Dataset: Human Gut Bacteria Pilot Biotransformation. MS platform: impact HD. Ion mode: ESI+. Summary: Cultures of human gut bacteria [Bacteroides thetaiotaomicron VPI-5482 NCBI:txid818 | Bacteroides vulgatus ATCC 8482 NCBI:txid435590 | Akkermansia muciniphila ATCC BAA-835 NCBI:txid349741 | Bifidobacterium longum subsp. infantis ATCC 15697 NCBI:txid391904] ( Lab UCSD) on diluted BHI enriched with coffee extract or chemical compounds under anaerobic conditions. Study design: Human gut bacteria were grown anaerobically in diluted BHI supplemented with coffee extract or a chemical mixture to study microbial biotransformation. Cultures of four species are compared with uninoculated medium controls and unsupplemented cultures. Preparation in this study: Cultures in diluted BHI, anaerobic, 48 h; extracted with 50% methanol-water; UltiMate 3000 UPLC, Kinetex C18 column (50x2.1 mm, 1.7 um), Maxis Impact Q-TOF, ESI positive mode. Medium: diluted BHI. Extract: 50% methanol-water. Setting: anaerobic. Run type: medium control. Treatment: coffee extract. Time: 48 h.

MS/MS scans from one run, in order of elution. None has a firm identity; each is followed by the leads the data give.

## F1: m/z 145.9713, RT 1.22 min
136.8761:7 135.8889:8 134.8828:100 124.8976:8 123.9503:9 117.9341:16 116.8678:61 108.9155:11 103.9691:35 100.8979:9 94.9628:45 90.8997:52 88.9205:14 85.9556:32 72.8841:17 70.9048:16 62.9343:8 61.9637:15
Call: Likely inorganic or metal-containing ion. (p = 0.80)

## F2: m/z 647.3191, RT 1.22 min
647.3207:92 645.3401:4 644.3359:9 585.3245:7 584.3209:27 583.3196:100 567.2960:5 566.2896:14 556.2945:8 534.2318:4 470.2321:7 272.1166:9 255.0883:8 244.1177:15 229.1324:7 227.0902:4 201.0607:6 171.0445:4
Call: Ranked ion formulas (unconfirmed): C25H51N4O13S+, score 0.08.

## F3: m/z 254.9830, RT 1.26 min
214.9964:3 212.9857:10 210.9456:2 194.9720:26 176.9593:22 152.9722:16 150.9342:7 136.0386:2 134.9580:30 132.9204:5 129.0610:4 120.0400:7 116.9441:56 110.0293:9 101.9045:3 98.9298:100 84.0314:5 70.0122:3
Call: Likely inorganic or metal-containing ion. (p = 0.80)

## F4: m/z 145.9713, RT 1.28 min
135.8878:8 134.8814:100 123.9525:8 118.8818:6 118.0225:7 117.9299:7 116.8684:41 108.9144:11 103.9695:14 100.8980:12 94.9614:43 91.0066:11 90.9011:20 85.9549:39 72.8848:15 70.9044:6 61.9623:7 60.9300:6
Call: Likely inorganic or metal-containing ion. (p = 0.80)

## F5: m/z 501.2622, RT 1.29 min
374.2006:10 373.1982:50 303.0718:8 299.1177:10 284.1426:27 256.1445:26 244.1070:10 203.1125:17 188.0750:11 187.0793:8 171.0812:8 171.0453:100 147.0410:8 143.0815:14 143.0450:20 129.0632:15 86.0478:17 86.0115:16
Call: Not annotated.

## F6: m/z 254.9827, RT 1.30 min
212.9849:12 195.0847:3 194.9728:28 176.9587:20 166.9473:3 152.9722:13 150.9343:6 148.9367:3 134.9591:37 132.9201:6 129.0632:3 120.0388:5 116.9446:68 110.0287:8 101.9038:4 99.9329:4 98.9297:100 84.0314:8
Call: Likely inorganic or metal-containing ion. (p = 0.80)

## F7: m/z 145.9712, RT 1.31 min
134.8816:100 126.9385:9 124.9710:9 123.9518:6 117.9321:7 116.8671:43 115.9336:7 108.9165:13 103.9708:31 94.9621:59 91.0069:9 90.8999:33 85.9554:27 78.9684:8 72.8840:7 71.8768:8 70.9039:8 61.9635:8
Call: Likely inorganic or metal-containing ion. (p = 0.80)

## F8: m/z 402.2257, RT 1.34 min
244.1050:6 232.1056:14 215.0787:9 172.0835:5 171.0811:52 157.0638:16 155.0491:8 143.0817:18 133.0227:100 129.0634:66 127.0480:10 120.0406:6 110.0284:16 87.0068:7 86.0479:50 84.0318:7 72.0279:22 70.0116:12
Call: Unassigned.

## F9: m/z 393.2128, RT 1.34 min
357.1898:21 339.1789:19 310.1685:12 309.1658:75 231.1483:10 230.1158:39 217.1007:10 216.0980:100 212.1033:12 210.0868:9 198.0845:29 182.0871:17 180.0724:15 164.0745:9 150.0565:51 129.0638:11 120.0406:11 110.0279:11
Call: Losses from the precursor: 2 H2O to 357.1898, 3 H2O to 339.1789.

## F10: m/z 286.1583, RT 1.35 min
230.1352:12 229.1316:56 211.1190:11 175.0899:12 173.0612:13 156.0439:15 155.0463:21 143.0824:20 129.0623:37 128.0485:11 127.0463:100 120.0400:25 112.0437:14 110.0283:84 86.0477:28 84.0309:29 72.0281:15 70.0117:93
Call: Unassigned.

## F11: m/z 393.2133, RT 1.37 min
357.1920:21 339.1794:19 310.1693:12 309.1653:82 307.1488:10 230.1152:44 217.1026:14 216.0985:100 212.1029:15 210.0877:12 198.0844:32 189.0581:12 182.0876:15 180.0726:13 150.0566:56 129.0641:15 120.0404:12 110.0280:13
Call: Losses from the precursor: 2 H2O to 357.1920, 3 H2O to 339.1794.

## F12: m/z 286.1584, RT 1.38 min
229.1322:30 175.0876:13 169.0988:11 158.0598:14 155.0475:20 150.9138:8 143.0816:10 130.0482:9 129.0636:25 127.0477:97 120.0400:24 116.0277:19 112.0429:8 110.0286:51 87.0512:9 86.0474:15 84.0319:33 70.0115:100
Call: Unknown.

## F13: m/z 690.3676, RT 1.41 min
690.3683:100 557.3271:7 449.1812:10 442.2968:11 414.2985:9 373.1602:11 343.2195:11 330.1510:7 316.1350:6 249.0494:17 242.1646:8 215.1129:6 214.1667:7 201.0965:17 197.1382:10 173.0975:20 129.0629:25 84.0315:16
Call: Unassigned.

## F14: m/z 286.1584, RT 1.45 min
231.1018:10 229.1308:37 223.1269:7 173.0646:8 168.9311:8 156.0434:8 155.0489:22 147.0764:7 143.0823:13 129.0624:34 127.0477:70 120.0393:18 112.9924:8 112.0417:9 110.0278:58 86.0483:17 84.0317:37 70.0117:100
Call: Unassigned.

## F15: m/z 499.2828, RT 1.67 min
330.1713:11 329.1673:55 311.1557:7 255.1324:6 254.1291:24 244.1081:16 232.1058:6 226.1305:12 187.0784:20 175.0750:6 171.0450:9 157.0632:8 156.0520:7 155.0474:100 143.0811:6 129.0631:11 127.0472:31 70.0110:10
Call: No confident match or formula.

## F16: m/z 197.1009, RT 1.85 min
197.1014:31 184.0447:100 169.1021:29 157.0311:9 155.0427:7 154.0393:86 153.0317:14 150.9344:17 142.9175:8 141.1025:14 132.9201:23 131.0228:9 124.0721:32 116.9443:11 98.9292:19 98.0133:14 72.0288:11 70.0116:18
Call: No confident match or formula.

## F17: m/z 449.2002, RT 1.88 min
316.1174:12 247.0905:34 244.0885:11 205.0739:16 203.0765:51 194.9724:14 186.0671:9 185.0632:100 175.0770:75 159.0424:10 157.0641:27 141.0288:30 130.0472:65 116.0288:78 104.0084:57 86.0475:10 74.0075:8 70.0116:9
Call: Not annotated.

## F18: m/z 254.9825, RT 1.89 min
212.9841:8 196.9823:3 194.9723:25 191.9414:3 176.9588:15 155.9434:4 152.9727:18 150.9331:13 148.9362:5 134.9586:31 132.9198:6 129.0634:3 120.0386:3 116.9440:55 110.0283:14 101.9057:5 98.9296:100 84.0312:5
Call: Likely inorganic or metal-containing ion. (p = 0.80)

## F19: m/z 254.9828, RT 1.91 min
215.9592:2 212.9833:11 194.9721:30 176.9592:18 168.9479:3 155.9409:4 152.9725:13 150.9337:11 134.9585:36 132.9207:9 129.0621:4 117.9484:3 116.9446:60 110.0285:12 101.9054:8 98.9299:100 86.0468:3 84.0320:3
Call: Likely inorganic or metal-containing ion. (p = 0.80)

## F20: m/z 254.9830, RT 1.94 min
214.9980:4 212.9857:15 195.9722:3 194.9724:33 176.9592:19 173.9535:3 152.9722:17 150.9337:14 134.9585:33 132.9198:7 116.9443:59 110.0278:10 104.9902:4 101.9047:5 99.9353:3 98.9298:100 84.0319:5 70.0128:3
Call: Likely inorganic or metal-containing ion. (p = 0.80)

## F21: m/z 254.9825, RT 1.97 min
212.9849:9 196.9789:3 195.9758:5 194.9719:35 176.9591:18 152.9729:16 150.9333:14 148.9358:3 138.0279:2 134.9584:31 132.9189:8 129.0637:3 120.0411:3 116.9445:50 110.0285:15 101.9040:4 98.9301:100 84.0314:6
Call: Likely inorganic or metal-containing ion. (p = 0.80)

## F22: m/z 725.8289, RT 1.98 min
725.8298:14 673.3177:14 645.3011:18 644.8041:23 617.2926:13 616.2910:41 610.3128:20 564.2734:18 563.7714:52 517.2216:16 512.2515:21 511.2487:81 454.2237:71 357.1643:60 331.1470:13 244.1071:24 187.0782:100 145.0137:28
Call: Losses from the precursor: C6H10O5 to 563.7714.

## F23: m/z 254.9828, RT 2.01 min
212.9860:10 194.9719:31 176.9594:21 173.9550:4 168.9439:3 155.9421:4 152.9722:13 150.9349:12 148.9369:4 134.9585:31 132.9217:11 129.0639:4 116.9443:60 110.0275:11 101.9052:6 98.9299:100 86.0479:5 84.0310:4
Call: Likely inorganic or metal-containing ion. (p = 0.80)

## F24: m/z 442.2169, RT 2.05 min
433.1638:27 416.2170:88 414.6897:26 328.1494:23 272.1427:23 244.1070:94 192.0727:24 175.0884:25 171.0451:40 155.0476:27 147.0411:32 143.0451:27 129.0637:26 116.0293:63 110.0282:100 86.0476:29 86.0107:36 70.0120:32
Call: Unassigned.

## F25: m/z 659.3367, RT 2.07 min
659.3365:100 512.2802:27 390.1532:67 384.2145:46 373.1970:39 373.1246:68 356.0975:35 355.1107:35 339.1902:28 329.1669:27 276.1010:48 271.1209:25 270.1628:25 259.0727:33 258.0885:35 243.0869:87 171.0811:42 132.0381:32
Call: Ranked ion formulas (unconfirmed): C31H51N2O13+, score 0.08.
